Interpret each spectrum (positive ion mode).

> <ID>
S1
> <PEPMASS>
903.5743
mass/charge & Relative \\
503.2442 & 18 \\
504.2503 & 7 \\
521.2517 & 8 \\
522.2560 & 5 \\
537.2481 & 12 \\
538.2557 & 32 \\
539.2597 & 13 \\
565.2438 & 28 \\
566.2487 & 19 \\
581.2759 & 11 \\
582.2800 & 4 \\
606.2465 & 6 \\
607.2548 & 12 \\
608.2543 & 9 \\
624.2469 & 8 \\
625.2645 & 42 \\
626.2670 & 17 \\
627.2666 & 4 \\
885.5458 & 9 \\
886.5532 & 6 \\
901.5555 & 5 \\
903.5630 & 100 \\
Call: Tentatively C=Cc1c(C)c2cc3nc(c4c5nc(cc6[nH]c(cc1[nH]2)c(C)c6CC)C(C)=C5C(=O)OC4(O)C(=O)OC)C(CCC(=O)OCC=C(C)CCCC(C)CCCC(C)CCCC(C)C)C3C or a related isomer (C55H74N4O7, [M+H]+). Confidence 0.58. Retention time: 12.8 min.
Possible structures for C55H74N4O7 [M+H]+ (probability): C=Cc1c(C)c2cc3nc(c4c5nc(cc6[nH]c(cc1[nH]2)c(C)c6CC)C(C)=C5C(=O)OC4(O)C(=O)OC)C(CCC(=O)OCC=C(C)CCCC(C)CCCC(C)CCCC(C)C)C3C: 58%; none of these: 42%
Assigned peaks: 537.2481: C32H33N4O4+; 565.2438: C33H33N4O5+; 566.2487: C35H36NO6+; 581.2759: C34H37N4O5+; 606.2465: C37H36NO7+; 607.2548: C35H35N4O6+; 625.2645: C35H37N4O7+; 885.5458: C55H73N4O6+ (H2O lost)

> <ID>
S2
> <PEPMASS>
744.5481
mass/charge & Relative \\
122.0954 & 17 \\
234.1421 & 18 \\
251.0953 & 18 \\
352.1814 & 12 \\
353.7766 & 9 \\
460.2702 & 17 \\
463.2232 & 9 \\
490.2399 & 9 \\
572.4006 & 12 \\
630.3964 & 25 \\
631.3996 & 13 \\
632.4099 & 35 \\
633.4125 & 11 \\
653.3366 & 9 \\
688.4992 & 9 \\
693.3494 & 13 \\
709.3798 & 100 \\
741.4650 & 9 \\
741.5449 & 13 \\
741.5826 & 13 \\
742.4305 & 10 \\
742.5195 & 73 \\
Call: Ion formula probably C41H79NO8P+. A better scan would help confirm this. Retention time: 12.8 min.

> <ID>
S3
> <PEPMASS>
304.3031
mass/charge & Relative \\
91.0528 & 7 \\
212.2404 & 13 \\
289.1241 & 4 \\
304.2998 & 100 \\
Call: Ion formula probably C21H38N+. Retention time: 13.2 min.

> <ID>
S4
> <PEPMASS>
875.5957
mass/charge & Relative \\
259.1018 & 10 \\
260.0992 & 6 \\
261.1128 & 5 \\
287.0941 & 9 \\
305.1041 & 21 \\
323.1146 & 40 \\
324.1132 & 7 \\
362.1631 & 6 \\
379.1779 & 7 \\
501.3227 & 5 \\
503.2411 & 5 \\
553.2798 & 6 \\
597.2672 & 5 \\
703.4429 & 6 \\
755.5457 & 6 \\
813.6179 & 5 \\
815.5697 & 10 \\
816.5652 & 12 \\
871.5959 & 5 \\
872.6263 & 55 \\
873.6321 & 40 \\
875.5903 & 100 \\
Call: Ion formula probably C48H84NaO12+. Confidence 0.57. Retention time: 13.4 min.
Assigned peaks: 259.1018: C8H19O9+; 305.1041: C16H17O6+; 323.1146: C16H19O7+; 379.1779: C20H27O7+; 503.2411: C22H40NaO11+; 703.4429: C38H64NaO10+; 875.5903: C48H84NaO12+ precursor

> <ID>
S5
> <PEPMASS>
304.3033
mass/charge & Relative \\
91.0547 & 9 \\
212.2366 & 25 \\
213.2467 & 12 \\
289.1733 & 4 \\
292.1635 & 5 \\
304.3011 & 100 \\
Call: Tentatively Benzododecinium, CCCCCCCCCCCC[N+](C)(C)Cc1ccccc1 or a related isomer (C21H38N, [M]+). Confidence 0.66. Retention time: 13.7 min.
Possible structures for C21H38N [M]+ (probability): Benzododecinium, CCCCCCCCCCCC[N+](C)(C)Cc1ccccc1: 66%; none of these: 34%
Assigned peaks: 91.0547: C7H7+; 212.2366: C14H30N+ (C7H8 lost); 304.3011: C21H38N+ precursor

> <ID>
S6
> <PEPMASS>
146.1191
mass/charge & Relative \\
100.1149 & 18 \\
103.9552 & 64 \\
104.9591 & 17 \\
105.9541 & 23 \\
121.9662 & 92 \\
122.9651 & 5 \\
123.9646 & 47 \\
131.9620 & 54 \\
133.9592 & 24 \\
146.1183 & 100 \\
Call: Likely inorganic or metal-containing ion. Confidence 0.80. Retention time: 13.8 min.

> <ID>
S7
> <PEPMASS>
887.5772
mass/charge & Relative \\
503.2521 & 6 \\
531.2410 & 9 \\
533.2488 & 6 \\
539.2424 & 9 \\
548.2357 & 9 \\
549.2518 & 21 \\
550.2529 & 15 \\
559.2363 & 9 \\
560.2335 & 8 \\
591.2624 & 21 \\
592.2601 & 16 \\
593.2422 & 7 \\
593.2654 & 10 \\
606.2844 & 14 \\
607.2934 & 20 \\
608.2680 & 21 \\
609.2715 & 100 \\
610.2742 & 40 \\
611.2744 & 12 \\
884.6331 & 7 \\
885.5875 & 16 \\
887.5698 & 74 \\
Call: Ion formula probably C56H77N4O5+. What was isolated is the M+2 isotope of that ion. Retention time: 13.9 min.

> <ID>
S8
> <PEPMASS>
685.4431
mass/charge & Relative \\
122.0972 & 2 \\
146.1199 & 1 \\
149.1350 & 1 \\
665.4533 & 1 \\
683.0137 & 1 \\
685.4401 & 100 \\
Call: The ion is C42H63NaO4P+. Another ion of the same compound would help confirm this. Retention time: 14.0 min.

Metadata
Source: Cyanobacteria
Instrument: maXis
Preparation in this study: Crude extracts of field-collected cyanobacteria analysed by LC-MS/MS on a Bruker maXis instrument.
Method: maXis LC-MS/MS
Material: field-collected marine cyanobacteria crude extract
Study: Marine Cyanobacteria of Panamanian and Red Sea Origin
Tags: cyanobacteria
